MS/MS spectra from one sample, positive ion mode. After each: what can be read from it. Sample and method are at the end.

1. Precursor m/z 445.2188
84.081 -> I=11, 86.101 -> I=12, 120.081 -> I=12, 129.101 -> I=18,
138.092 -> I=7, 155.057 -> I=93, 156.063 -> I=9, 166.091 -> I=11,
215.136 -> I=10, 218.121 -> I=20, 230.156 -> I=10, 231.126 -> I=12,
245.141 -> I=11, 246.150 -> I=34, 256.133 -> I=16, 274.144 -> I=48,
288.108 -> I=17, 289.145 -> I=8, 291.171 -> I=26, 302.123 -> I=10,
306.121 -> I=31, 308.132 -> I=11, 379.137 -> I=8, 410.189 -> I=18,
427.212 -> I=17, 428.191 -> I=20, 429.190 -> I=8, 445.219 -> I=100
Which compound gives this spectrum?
Small ions: 120.081 C8H10N+, 84.081 C5H10N+. tR 3.0 min.

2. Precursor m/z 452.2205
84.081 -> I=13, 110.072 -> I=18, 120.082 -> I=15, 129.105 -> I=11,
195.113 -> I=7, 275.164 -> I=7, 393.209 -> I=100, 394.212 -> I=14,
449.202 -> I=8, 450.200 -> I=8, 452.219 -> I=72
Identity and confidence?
Small ions: 120.082 C8H10N+, 110.072 C5H8N3+, 84.081 C5H10N+. tR 3.1 min.

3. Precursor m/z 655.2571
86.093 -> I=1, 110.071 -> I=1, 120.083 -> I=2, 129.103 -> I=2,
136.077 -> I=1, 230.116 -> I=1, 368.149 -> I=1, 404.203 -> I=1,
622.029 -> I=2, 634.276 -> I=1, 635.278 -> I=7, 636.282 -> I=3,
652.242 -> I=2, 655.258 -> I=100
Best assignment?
Small ions: 136.077 C8H10NO+, 129.103 C6H13N2O+, 110.071 C5H8N3+. tR 3.1 min.

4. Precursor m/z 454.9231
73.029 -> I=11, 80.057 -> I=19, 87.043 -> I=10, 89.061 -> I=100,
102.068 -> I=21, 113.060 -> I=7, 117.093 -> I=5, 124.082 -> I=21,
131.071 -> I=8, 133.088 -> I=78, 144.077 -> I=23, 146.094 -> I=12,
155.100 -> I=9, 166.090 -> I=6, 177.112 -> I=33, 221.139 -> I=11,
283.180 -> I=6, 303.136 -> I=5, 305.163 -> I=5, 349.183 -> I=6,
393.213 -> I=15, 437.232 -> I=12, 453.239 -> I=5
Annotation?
Small ions: 144.077 C5H10N3O2+, 131.071 C6H11O3+, 113.060 C6H9O2+, 89.061 C4H9O2+, 73.029 C3H5O2+. tR 4.2 min.

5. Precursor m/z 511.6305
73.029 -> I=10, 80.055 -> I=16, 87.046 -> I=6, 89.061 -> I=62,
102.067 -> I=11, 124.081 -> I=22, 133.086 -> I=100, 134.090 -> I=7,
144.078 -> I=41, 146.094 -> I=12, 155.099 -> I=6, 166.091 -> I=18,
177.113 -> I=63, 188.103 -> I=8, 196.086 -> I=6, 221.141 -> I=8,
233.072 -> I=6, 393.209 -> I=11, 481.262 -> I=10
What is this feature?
Small ions: 133.086 C6H13O3+, 73.029 C3H5O2+. tR 4.4 min.

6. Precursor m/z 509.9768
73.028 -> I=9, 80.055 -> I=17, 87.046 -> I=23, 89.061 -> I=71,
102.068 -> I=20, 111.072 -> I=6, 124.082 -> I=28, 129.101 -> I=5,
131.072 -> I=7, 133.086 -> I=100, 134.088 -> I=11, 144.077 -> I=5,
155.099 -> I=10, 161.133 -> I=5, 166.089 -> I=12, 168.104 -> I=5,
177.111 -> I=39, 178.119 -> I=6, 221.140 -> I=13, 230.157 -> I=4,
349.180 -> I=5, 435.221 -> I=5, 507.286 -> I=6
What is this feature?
Small ions: 161.133 C12H17+, 133.086 C6H13O3+. tR 4.4 min.

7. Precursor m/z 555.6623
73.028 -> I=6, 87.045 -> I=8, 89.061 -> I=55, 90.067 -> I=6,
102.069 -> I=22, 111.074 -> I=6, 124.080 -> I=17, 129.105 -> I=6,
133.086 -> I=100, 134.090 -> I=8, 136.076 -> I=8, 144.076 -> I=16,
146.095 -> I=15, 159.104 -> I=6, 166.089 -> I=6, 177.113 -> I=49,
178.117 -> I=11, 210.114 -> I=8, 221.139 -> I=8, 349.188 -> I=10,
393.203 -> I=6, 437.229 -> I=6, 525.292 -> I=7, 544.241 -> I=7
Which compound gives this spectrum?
Small ions: 136.076 C8H10NO+, 133.086 C6H13O3+, 89.061 C4H9O2+, 87.045 C4H7O2+, 73.028 C3H5O2+. tR 4.4 min.

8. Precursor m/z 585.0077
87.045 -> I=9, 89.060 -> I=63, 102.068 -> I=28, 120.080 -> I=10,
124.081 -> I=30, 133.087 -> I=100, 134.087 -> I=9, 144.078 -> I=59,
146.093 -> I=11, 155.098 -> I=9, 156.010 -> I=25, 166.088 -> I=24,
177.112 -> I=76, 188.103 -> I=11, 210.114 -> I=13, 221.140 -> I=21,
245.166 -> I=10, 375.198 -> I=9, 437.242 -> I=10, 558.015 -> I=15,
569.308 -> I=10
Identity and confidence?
Small ions: 133.087 C6H13O3+, 89.060 C4H9O2+, 87.045 C4H7O2+. tR 4.5 min.

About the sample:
Source: Homo sapiens
Acquired on: maXis
Preparation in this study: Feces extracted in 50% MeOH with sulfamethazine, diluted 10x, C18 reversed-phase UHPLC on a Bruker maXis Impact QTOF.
Treatment: with buffer
Clinical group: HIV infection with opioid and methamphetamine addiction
Method: C18 RP-UHPLC, Bruker maXis Impact
Material: feces
Extract: 50% methanol
Title: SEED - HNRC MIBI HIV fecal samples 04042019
